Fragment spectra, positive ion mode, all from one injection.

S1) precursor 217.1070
69.0702=25 <C5H9+>,97.0649=14 <C6H9O+>,99.0441=30 <C5H7O2+>,125.0597=13 <C7H9O2+ loss of C3H8O3>,143.0703=53 <C7H11O3+ loss of C3H6O2>,155.1067=13 <C9H15O2+ loss of CH2O3>,165.0911=26,183.1016=100,199.0965=16 <C10H15O4+ loss of H2O>,217.1069=26 <C10H17O5+ (precursor)>
ID: C10H17O5+; most likely C10H16O5 as [M+H]+. No structure assigned. Estimated probability 0.82. Eluted at 1.7 min.

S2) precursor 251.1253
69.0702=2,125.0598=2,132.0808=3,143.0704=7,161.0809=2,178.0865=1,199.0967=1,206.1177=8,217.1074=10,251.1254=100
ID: Tentative composition C12H20NaO4+. Eluted at 1.7 min.

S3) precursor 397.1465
140.0682=3,167.0704=85 <C9H11O3+>,185.0419=5 <C6H10NaO5+>,191.0704=3,234.0864=13 <C11H15NaO4+•>,235.0940=15 <C11H16NaO4+>,313.1060=3,333.1325=3,345.1332=6,397.1461=100 <C17H26NaO9+ (precursor)>
ID: [M+Na]+ of C17H26O9; a weak lead is Dihydrosyringin, COc1cc(CCCO)cc(OC)c1OC1OC(CO)C(O)C(O)C1O or something close to it. Estimated probability 0.51. Eluted at 1.7 min.
Ranked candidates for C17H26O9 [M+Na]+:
- Dihydrosyringin, COc1cc(CCCO)cc(OC)c1OC1OC(CO)C(O)C(O)C1O 0.41
- something else 0.59

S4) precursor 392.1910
71.0858=8 <C5H11+>,107.0492=9 <C7H7O+>,135.0803=7 <C9H11O+>,137.0597=8 <C8H9O2+>,149.0235=49 <C8H5O3+>,163.0754=35 <C10H11O2+>,167.0704=58 <C9H11O3+>,195.1015=36 <C11H15O3+>,213.1122=100 <C11H17O4+>,214.1155=13
ID: [M+NH4]+ of C17H26O9; a weak lead is Dihydrosyringin, COc1cc(CCCO)cc(OC)c1OC1OC(CO)C(O)C(O)C1O or something close to it. Class: Organooxygen compounds. Estimated probability 0.62. Eluted at 1.7 min.
Ranked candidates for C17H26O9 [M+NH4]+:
- Dihydrosyringin, COc1cc(CCCO)cc(OC)c1OC1OC(CO)C(O)C(O)C1O 0.62
- something else 0.38

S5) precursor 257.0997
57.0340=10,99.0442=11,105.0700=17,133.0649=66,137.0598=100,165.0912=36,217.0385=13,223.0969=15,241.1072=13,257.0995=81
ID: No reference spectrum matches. Formula: undetermined. Small ions: 105.0700 C8H9+, 57.0340 C3H5O+. Eluted at 1.7 min.

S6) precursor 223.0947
73.0287=10 <C3H5O2+>,87.0443=8 <C4H7O2+>,123.0805=18 <C8H11O+>,136.1121=14,151.0755=22 <C9H11O2+ loss of CH5NaO2>,165.0912=10 <C10H13O2+ loss of H3NaO2>,169.0860=9 <C9H13O3+ loss of CH3NaO>,187.0965=10 <C9H15O4+ loss of CHNa>,206.1171=9,223.0945=100 <C10H16NaO4+ (precursor)>
ID: C10H16NaO4+; most likely C10H16O4 as [M+Na]+. No structure assigned. A better scan would help confirm this. Estimated probability 0.81. Eluted at 1.7 min.

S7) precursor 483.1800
123.0439=10 <C7H7O2+>,139.0388=5 <C7H7O3+>,140.0684=7,147.0439=4 <C9H7O2+>,151.0391=28 <C8H7O3+>,165.0544=6 <C9H9O3+>,181.0498=6 <C9H9O4+>,297.1310=7 <C13H22NaO6+>,303.0858=56 <C14H16NaO6+>,483.1830=100 <C21H32NaO11+ (precursor)>
ID: [M+Na]+ of C21H32O11; probably CC(CCc1ccc(O)cc1)OC1OC(COC2OCC(O)(CO)C2O)C(O)C(O)C1O or a near isomer. Class: Fatty Acyls. This ion alone may not settle the call. Estimated probability 0.84. Eluted at 1.7 min.

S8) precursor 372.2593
89.0598=100 <C4H9O2+>,90.0632=4,133.0860=89 <C6H13O3+>,134.0892=6,177.1123=23 <C8H17O4+>,221.1385=5,239.1491=4 <C10H23O6+>,327.2013=73 <C14H31O8+ loss of C2H7N>,328.2052=12,372.2594=9 <C16H38NO8+ (precursor)>
ID: C16H38NO8+; most likely C16H34O8 as [M+NH4]+. No structure assigned. Class: Organooxygen compounds. Estimated probability 0.87. Eluted at 1.7 min.
Ranked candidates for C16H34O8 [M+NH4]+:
- CCOCCOCCOCCOCCOCCOCCOCCO 0.30
- CCC(O)COCCOCCOCCOCCOCCOCCO 0.05
- something else 0.65

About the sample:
Sample origin: Homo sapiens
Instrument: Q Exactive
Run details: time: day 8; material: oral cavity swab; extract: ethanol-water (9:1); method: C18 reverse phase, positive ESI, Q Exactive
